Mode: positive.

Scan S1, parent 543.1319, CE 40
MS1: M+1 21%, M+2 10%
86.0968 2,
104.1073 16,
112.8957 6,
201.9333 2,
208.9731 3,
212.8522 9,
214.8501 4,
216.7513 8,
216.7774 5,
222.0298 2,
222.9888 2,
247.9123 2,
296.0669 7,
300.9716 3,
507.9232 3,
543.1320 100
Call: Small ions: 104.1073 C5H14NO+, 86.0968 C5H12N+. Possible markers: 104.1073 (choline). No formula scored well. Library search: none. Retention time: 1.3 min.

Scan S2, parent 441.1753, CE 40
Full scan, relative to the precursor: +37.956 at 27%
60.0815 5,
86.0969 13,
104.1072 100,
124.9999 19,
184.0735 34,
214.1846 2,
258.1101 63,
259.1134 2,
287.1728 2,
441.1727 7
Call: Small ions: 104.1072 C5H14NO+, 86.0969 C5H12N+. Possible markers: 104.1072 (choline). No formula scored well. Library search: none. Retention time: 1.3 min.

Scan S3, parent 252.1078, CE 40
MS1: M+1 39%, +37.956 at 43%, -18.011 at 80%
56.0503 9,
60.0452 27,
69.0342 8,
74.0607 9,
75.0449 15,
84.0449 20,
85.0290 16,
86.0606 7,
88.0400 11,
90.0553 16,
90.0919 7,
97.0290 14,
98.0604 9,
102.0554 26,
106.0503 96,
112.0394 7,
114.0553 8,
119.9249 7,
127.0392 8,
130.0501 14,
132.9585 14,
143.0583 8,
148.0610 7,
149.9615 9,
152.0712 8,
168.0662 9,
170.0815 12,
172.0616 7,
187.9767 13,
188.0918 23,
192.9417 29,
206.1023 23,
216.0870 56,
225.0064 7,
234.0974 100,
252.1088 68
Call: Neutral losses: H2O to 234.0974, 2 H2O to 216.0870, CH2O2 + H2O to 188.0918, C6H10O4 to 106.0503. Small ions: 148.0610 C5H10NO4+, 130.0501 C5H8NO3+, 114.0553 C5H8NO2+, 106.0503 C3H8NO3+, 102.0554 C4H8NO2+, 98.0604 C5H8NO+, 97.0290 C5H5O2+, 90.0919 C4H12NO+, 90.0553 C3H8NO2+, 88.0400 C3H6NO2+, 86.0606 C4H8NO+, 85.0290 C4H5O2+, 84.0449 C4H6NO+, 75.0449 C3H7O2+, 74.0607 C3H8NO+, 69.0342 C4H5O+, 60.0452 C2H6NO+. Possible markers: 84.0449 (glutamate or glutamine fragment). No formula scored well. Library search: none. Retention time: 1.3 min.

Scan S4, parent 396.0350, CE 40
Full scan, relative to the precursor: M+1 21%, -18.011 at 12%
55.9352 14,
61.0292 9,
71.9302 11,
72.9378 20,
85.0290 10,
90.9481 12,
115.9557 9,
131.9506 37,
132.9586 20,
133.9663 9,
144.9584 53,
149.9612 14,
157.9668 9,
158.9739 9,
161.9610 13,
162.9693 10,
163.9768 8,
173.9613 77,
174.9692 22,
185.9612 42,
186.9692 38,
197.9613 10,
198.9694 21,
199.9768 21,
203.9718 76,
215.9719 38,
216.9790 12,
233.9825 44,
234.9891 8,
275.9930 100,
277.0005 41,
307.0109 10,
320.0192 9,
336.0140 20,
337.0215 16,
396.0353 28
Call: Likely inorganic or metal-containing ion. Retention time: 1.4 min.

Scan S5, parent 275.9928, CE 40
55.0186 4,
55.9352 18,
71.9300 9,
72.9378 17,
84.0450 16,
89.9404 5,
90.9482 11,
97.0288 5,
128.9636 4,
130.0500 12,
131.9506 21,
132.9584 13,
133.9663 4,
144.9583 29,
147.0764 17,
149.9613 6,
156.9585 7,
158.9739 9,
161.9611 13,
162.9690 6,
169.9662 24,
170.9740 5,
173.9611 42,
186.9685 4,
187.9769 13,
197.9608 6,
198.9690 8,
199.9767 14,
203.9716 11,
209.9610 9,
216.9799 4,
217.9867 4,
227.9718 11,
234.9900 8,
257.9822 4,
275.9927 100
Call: Likely inorganic or metal-containing ion. Retention time: 1.5 min.

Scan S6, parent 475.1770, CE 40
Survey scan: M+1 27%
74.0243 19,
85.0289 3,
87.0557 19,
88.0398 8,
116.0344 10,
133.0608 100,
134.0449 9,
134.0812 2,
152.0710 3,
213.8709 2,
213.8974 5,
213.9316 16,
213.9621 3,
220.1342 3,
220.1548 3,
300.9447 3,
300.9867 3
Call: Small ions: 116.0344 C4H6NO3+, 88.0398 C3H6NO2+, 87.0557 C3H7N2O+, 74.0243 C2H4NO2+. Formula candidates: C16H31N2O14+ 0.35. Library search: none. Retention time: 1.5 min.

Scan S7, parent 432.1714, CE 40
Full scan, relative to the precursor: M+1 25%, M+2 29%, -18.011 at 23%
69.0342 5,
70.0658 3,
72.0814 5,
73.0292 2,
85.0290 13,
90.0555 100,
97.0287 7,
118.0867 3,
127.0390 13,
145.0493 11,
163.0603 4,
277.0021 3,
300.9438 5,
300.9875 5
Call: Formula candidates: C15H30NO13+ 0.79. If C15H30NO13+: main product ions: 163.0603 C6H11O5+, 145.0493 C6H9O4+, 127.0390 C6H7O3+, 97.0287 C5H5O2+, 85.0290 C4H5O2+, 69.0342 C4H5O+. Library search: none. Retention time: 1.5 min.

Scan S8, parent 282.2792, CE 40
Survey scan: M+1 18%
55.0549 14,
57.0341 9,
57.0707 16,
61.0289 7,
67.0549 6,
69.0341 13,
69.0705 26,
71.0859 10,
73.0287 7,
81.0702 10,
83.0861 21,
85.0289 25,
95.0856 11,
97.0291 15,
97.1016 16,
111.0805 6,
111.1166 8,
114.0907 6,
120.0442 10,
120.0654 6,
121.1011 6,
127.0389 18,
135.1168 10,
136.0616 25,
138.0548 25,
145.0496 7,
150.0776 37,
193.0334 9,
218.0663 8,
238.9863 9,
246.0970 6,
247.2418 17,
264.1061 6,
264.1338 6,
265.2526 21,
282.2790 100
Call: Neutral losses: NH3 to 265.2526, H2O + NH3 to 247.2418. Small ions: 111.1166 C8H15+, 111.0805 C7H11O+, 97.1016 C7H13+, 95.0856 C7H11+, 83.0861 C6H11+, 81.0702 C6H9+, 73.0287 C3H5O2+, 71.0859 C5H11+, 69.0705 C5H9+, 69.0341 C4H5O+, 67.0549 C5H7+, 61.0289 C2H5O2+, 57.0707 C4H9+, 57.0341 C3H5O+, 55.0549 C4H7+. No formula scored well. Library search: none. Retention time: 1.5 min.

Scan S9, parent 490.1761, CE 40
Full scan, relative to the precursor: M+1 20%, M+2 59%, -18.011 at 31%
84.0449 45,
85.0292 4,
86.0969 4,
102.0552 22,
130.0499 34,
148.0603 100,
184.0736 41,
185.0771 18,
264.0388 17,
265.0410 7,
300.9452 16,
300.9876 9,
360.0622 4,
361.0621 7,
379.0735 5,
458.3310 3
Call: Small ions: 130.0499 C5H8NO3+, 102.0552 C4H8NO2+, 84.0449 C4H6NO+. Possible markers: 84.0449 (glutamate or glutamine fragment). No formula scored well. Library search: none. Retention time: 1.5 min.

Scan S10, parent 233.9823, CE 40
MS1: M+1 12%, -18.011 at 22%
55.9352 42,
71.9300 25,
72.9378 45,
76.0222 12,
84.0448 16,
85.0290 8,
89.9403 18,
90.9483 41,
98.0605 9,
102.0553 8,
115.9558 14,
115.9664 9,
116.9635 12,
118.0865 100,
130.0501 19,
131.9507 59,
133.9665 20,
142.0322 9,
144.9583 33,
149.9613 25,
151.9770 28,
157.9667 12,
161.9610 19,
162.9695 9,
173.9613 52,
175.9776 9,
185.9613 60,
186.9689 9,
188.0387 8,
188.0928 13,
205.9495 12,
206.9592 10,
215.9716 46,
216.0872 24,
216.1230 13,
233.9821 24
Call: Likely inorganic or metal-containing ion. Retention time: 1.5 min.

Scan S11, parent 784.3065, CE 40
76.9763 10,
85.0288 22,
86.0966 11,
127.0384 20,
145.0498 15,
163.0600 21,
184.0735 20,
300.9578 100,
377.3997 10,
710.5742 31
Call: Small ions: 86.0966 C5H12N+, 85.0288 C4H5O2+. No formula scored well. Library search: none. The spectrum may be mixed. Retention time: 1.5 min.

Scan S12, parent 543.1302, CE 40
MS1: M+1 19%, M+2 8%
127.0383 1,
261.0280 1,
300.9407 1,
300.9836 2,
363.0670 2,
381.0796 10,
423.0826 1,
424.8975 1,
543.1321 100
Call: Ion C21H28NaO15+, likely [M+Na]+ of C21H28O15; structure open. A better scan would help confirm this. Retention time: 1.5 min.
Assigned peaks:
  381.0796 = C15H18NaO10+
  543.1321 = C21H28NaO15+ (precursor)

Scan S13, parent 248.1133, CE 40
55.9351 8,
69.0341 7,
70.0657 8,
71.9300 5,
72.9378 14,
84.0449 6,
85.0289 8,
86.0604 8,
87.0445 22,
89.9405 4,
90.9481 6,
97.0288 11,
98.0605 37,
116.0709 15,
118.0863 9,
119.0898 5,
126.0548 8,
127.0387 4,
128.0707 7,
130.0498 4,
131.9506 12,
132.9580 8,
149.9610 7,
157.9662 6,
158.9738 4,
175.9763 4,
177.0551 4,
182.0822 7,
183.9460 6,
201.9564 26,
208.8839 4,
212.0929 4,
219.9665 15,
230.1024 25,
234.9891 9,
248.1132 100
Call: Ion C10H18NO6+, likely [M+H-H2O]+ of C10H19NO7; structure open. Class: Carboxylic acids and derivatives. A better scan would help confirm this. Retention time: 1.6 min.
Assigned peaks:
  69.0341 = C4H5O+
  70.0657 = C4H8N+
  84.0449 = C4H6NO+
  85.0289 = C4H5O2+
  86.0604 = C4H8NO+
  87.0445 = C4H7O2+
  97.0288 = C5H5O2+
  98.0605 = C5H8NO+
  116.0709 = C5H10NO2+
  118.0863 = C5H12NO2+
  126.0548 = C6H8NO2+
  127.0387 = C6H7O3+
  128.0707 = C6H10NO2+
  130.0498 = C5H8NO3+
  177.0551 = C10H9O3+ (H9NO3 lost)
  182.0822 = C9H12NO3+ (CH6O3 lost)
  212.0929 = C10H14NO4+ (2 H2O lost)
  230.1024 = C10H16NO5+ (H2O lost)
  248.1132 = C10H18NO6+ (precursor)
Possible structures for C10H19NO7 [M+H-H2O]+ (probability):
  0.16 1-[(3-carboxypropyl)amino]-1-deoxy-fructofuranose, O=C(O)CCCNCC1(O)OC(CO)C(O)C1O
  0.04 O=C(O)CCCNCC(=O)C(O)C(O)C(O)CO
  0.80 none of these

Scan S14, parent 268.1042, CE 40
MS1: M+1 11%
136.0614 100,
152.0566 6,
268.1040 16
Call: [M+H]+ of C10H13N5O4; probably Adenosine, Nc1ncnc2c1ncn2C1OC(CO)C(O)C1O or a near isomer. Retention time: 1.6 min.
Assigned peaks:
  152.0566 = C5H6N5O+
  268.1040 = C10H14N5O4+ (precursor)
Possible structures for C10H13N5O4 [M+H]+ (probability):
  0.45 Adenosine, Nc1ncnc2c1ncn2C1OC(CO)C(O)C1O
  0.55 none of these

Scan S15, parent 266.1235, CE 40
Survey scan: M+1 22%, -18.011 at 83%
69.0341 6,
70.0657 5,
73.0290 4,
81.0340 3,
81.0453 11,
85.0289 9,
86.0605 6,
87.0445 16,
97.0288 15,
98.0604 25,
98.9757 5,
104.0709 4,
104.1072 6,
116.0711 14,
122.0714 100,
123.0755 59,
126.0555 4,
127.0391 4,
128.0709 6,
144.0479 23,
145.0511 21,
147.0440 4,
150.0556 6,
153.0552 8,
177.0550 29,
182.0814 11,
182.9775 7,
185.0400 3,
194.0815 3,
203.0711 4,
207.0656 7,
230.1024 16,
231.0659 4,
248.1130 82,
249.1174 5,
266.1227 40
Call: The ion is C10H20NO7+. Retention time: 1.6 min.

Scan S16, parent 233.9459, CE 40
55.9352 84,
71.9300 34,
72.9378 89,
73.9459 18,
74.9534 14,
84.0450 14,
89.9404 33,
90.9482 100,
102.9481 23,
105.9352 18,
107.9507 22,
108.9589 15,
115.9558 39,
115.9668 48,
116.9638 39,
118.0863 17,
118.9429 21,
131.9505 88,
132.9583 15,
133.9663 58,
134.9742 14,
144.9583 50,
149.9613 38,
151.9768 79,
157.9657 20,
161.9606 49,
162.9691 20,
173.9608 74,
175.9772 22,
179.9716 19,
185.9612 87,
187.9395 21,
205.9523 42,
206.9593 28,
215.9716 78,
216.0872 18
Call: Likely inorganic or metal-containing ion. The spectrum may be mixed. Retention time: 1.6 min.

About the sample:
Source: Triticum aestivum
Instrument: Thermo Q Exactive HF-X Orbitrap
Method: positive polarity, C18
Extract: 80% methanol
Strain: Zhoumai 22
Material: grain
This injection: sample source: wheat grains; chromatography: Reversed phase; Thermo Hypersil GOLD C18 (100 x 2.1mm, 1.9um)
Title: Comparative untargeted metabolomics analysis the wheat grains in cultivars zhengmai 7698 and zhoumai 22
